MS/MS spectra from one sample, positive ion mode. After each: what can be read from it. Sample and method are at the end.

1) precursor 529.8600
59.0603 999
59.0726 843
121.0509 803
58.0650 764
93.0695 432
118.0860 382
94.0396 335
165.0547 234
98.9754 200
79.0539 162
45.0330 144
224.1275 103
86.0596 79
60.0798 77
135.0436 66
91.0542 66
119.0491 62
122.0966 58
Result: Low-mass fragments fit 122.0966 C8H12N+, 121.0509 C5H5N4+, 118.0860 C5H12NO2+, 94.0396 C4H4N3+, 91.0542 C7H7+, 79.0539 C6H7+, 59.0603 C2H7N2+, 58.0650 C3H8N+. No confident formula. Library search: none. It comes off at 186 s.

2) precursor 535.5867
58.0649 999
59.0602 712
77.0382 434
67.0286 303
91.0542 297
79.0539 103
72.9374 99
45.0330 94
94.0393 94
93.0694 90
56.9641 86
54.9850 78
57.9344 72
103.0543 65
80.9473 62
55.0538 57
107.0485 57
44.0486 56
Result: Low-mass fragments fit 103.0543 C8H7+, 91.0542 C7H7+, 79.0539 C6H7+, 77.0382 C6H5+, 59.0602 C2H7N2+, 58.0649 C3H8N+, 55.0538 C4H7+. No confident formula. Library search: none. It comes off at 191 s.

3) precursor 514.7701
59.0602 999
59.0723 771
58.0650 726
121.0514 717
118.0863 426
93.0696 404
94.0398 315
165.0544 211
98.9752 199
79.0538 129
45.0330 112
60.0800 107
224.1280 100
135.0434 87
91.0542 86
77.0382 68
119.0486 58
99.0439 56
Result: Low-mass fragments fit 121.0514 C5H5N4+, 118.0863 C5H12NO2+, 99.0439 C5H7O2+, 94.0398 C4H4N3+, 93.0696 C7H9+, 91.0542 C7H7+, 77.0382 C6H5+, 59.0602 C2H7N2+, 58.0650 C3H8N+. No confident formula. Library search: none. It comes off at 192 s.

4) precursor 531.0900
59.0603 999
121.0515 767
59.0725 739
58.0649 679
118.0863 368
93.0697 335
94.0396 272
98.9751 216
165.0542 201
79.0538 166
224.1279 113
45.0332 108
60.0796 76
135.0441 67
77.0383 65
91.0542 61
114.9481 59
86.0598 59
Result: Low-mass fragments fit 118.0863 C5H12NO2+, 94.0396 C4H4N3+, 93.0697 C7H9+, 91.0542 C7H7+, 86.0598 C4H8NO+, 79.0538 C6H7+, 77.0383 C6H5+, 59.0603 C2H7N2+, 58.0649 C3H8N+, 45.0332 C2H5O+. No confident formula. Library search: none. It comes off at 194 s.

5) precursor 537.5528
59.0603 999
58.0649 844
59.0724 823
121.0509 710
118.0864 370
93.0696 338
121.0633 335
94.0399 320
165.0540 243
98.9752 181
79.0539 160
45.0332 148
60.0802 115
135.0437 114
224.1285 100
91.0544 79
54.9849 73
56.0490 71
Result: Low-mass fragments fit 121.0509 C5H5N4+, 118.0864 C5H12NO2+, 94.0399 C4H4N3+, 93.0696 C7H9+, 91.0544 C7H7+, 79.0539 C6H7+, 59.0603 C2H7N2+, 58.0649 C3H8N+, 45.0332 C2H5O+. No confident formula. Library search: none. It comes off at 196 s.

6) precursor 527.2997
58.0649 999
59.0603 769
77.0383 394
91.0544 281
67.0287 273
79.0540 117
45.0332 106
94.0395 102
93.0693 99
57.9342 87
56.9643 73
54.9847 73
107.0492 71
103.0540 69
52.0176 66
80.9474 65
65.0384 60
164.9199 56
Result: Low-mass fragments fit 107.0492 C7H7O+, 103.0540 C8H7+, 91.0544 C7H7+, 79.0540 C6H7+, 77.0383 C6H5+, 67.0287 C3H3N2+, 65.0384 C5H5+, 59.0603 C2H7N2+, 58.0649 C3H8N+, 45.0332 C2H5O+. No confident formula. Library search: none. It comes off at 196 s.

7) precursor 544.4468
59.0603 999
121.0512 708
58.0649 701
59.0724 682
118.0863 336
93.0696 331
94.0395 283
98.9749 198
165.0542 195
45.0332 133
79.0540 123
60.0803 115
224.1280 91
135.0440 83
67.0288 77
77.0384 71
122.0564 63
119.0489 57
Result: Low-mass fragments fit 121.0512 C5H5N4+, 119.0489 C8H7O+, 118.0863 C5H12NO2+, 93.0696 C7H9+, 79.0540 C6H7+, 77.0384 C6H5+, 67.0288 C3H3N2+, 59.0603 C2H7N2+, 58.0649 C3H8N+, 45.0332 C2H5O+. No confident formula. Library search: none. It comes off at 198 s.

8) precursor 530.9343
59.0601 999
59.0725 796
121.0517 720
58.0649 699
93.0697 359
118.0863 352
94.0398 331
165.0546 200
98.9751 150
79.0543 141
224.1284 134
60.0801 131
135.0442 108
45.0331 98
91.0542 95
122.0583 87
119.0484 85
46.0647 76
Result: Low-mass fragments fit 118.0863 C5H12NO2+, 94.0398 C4H4N3+, 93.0697 C7H9+, 91.0542 C7H7+, 79.0543 C6H7+, 59.0601 C2H7N2+, 58.0649 C3H8N+, 46.0647 C2H8N+, 45.0331 C2H5O+. No confident formula. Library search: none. It comes off at 199 s.

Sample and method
Study organism: Water
Material: river water passive sampler extract
Method: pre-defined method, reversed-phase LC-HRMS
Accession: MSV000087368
